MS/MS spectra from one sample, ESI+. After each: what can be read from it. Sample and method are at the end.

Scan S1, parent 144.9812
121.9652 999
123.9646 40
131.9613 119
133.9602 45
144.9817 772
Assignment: Reads as inorganic or metal-containing ion. Retention time: 13.0 min.

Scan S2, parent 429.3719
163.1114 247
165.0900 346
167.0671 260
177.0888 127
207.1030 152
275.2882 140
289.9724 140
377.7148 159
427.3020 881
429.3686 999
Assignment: Ion formula probably C29H49O2+. Retention time: 13.0 min.

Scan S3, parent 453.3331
187.0366 370 C9H8NaO3+
188.0415 63
205.0483 23
325.1606 19
451.2962 23
453.3329 999 C28H46NaO3+ (precursor)
Assignment: Ion formula probably C28H46NaO3+. This ion alone may not settle the call. Retention time: 12.8 min.

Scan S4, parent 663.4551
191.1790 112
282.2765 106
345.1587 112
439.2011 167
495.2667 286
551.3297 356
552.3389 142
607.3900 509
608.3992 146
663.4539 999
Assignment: [M+H]+ of C42H63O4P; a weak lead is Tris(2,4-di-tert-butylphenyl)phosphate, CC(C)(C)c1ccc(OP(=O)(Oc2ccc(C(C)(C)C)cc2C(C)(C)C)Oc2ccc(C(C)(C)C)cc2C(C)(C)C)c(C(C)(C)C)c1 or something close to it. Retention time: 13.2 min.

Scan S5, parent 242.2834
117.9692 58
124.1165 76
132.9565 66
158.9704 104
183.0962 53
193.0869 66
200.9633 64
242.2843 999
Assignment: Ion formula probably C16H36N+. Retention time: 12.1 min.

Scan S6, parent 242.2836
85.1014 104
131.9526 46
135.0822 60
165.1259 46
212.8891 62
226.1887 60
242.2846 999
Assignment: Ion formula C16H36N+; adduct and structure open. Retention time: 12.7 min.

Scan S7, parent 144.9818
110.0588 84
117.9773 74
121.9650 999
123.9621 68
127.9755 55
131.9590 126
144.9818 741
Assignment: Reads as inorganic or metal-containing ion. Retention time: 11.9 min.

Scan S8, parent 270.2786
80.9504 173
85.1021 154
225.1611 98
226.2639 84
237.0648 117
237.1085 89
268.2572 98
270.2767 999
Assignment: Ion formula probably C17H36NO+. Retention time: 12.4 min.

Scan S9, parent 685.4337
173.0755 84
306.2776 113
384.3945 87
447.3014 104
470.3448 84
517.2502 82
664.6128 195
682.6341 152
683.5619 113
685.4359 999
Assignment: Ion formula C42H63NaO4P+; adduct and structure open. This ion alone may not settle the call. Retention time: 11.4 min.

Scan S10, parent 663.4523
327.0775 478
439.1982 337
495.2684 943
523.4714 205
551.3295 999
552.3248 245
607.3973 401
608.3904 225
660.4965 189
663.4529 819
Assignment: Likely formula C42H63O4P ([M+H]+, ion C42H64O4P+). Retention time: 11.4 min.

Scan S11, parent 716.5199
175.1330 96 C9H19O3+
185.0804 58 C9H13O4+
282.2760 275 C18H36NO+
283.2780 58
306.2773 999 C20H36NO+
307.2858 326
314.2712 77
575.4962 77
577.5260 389
578.5209 63
Assignment: [M+H]+ of C39H74NO8P; a weak lead is LNAPE 16:0/N-18:2, CCCCCC=CCC=CCCCCCCCC(=O)NCCOP(=O)(O)OCC(O)COC(=O)CCCCCCCCCCCCCCC or something close to it. Class: Glycerophospholipids. Retention time: 11.6 min.
Chance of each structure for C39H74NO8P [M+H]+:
- LNAPE 16:0/N-18:2, CCCCCC=CCC=CCCCCCCCC(=O)NCCOP(=O)(O)OCC(O)COC(=O)CCCCCCCCCCCCCCC (0.15)
- CCCCCC=CCC=CCCCCCCCC(=O)NCCOP(=O)(O)OCC(COCCCCCCCCCCCCCC)OC(C)=O (0.06)
- CCCCCC=CCC=CCCCCCCCC(=O)NCCOP(=O)(O)OCC(COCCCCCCCCCCC(C)C)OC(=O)CC (0.05)
- other (0.74)

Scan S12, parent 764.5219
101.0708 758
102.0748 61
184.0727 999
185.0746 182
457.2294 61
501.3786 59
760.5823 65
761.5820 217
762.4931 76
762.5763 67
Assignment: Ion formula C43H75NO8P+; adduct and structure open. Retention time: 12.2 min.

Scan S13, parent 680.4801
327.0766 124 C18H16O4P+
439.2001 232 C26H32O4P+
495.2657 335 C30H40O4P+
496.2721 127 C30H41O4P+•
551.3279 354 C34H48O4P+
552.3336 88
607.3926 277 C38H56O4P+ (loss of C4H11N)
608.3940 131
663.4525 999 C42H64O4P+ (loss of NH3)
664.4548 428
Assignment: Likely Tris(2,4-di-tert-butylphenyl)phosphate, CC(C)(C)c1ccc(OP(=O)(Oc2ccc(C(C)(C)C)cc2C(C)(C)C)Oc2ccc(C(C)(C)C)cc2C(C)(C)C)c(C(C)(C)C)c1 or a close isomer (C42H63O4P, [M+NH4]+). Class: Organic phosphoric acids and derivatives. Retention time: 11.8 min.
Chance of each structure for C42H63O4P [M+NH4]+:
- Tris(2,4-di-tert-butylphenyl)phosphate, CC(C)(C)c1ccc(OP(=O)(Oc2ccc(C(C)(C)C)cc2C(C)(C)C)Oc2ccc(C(C)(C)C)cc2C(C)(C)C)c(C(C)(C)C)c1 (0.39)
- other (0.61)

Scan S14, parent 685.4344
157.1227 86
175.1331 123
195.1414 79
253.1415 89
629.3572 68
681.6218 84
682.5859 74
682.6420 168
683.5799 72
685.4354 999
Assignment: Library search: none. Formula: undetermined. Retention time: 12.4 min.

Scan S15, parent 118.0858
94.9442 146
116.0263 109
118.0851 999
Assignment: Ion formula probably C5H12NO2+. A better scan would help confirm this. Retention time: 12.3 min.

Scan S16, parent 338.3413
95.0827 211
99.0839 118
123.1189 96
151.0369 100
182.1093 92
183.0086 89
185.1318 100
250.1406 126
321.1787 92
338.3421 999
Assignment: Ion formula probably C22H44NO+. Retention time: 12.6 min.

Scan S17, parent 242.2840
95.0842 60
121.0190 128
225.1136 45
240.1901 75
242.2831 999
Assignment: Ion formula probably C16H36N+. Retention time: 11.6 min.

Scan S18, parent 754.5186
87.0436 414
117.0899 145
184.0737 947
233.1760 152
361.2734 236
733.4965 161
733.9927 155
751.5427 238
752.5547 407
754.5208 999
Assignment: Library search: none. Formula: undetermined. Retention time: 12.5 min.

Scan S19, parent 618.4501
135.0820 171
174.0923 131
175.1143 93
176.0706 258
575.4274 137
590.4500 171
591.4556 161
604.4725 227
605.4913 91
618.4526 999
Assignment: Ion formula probably C40H60NO4+. A better scan would help confirm this. Retention time: 12.0 min.

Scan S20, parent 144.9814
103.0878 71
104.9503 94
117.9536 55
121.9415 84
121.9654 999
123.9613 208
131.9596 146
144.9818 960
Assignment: Reads as inorganic or metal-containing ion. Retention time: 12.4 min.

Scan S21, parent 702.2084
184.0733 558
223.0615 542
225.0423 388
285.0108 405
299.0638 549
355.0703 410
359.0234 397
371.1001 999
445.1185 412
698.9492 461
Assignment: Reads as siloxane background ion. A better scan would help confirm this. Retention time: 12.2 min.

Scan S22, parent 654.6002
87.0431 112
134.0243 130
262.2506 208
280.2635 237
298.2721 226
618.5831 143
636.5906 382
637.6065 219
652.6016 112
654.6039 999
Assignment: Tentatively the lipid Cer 40:1;O4 (C40H79NO5, [M+H]+). Retention time: 12.1 min.

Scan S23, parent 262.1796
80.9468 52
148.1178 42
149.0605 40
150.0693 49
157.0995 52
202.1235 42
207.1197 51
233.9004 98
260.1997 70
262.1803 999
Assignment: Ion formula probably C16H24NO2+. Retention time: 12.9 min.

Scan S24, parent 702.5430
282.2762 72 C18H36NO+
308.2920 78 C20H38NO+
313.2740 177 C19H37O3+
339.2871 999 C21H39O3+
340.2956 181
364.2616 251
438.2985 79 C21H45NO6P+
561.5222 227 C37H69O3+
562.5289 115 C33H73NO3P+
702.5434 639 C39H77NO7P+ (precursor)
Assignment: Likely formula C39H76NO7P ([M+H]+, ion C39H77NO7P+). Class: Glycerophospholipids. Retention time: 12.7 min.

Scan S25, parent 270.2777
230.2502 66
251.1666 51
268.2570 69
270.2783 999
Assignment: Ion formula probably C17H36NO+. A better scan would help confirm this. Retention time: 11.8 min.

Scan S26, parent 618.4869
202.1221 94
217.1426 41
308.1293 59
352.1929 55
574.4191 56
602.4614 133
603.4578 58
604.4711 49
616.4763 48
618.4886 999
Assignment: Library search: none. Tentative formulas, best first: C34H69NO6P+ (68% of fragment height). Retention time: 13.2 min.

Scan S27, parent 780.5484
124.9988 41 C2H6O4P+
146.9800 70
184.0728 999 C5H15NO4P+
385.2712 41
777.5683 40
780.5510 159 C44H79NO8P+ (precursor)
Assignment: Likely formula C44H78NO8P ([M+H]+, ion C44H79NO8P+). Class: Glycerophospholipids. Retention time: 11.5 min.

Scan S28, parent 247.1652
80.9490 90
83.0575 132
124.0870 999 C6H10N3+
124.1573 48
125.0878 199
132.1016 60
148.0853 114 C8H10N3+ (loss of C4H9N3)
165.1077 60
206.1467 75
247.1688 412
Assignment: Ion formula probably C12H19N6+. A better scan would help confirm this. Retention time: 13.0 min.

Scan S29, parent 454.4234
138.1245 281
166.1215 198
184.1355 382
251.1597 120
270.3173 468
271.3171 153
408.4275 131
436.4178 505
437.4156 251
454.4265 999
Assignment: Ion formula probably C28H56NO3+. A better scan would help confirm this. Retention time: 11.6 min.

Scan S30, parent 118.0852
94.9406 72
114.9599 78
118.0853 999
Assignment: Ion formula C5H12NO2+; adduct and structure open. A better scan would help confirm this. Retention time: 12.9 min.

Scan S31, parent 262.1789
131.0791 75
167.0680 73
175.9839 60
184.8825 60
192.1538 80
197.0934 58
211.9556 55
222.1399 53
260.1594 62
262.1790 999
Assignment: Ion formula probably C16H24NO2+. A better scan would help confirm this. Retention time: 12.3 min.

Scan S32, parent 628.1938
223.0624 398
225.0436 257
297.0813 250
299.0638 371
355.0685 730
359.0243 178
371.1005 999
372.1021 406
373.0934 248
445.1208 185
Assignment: Reads as siloxane background ion. A better scan would help confirm this. Retention time: 11.4 min.

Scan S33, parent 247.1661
101.0600 105
122.0854 58
124.0862 999 C6H10N3+
125.0922 149
130.0853 52
148.0881 131
204.9232 68
206.1040 68
207.0937 52
247.1666 332 C12H19N6+ (precursor)
Assignment: Ion formula probably C12H19N6+. A better scan would help confirm this. Retention time: 12.5 min.

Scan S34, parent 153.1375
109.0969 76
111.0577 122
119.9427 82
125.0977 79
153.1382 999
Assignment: Ion formula probably C9H17N2+. A better scan would help confirm this. Retention time: 11.6 min.

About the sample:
Instrument: maXis
Run type: blank
Study: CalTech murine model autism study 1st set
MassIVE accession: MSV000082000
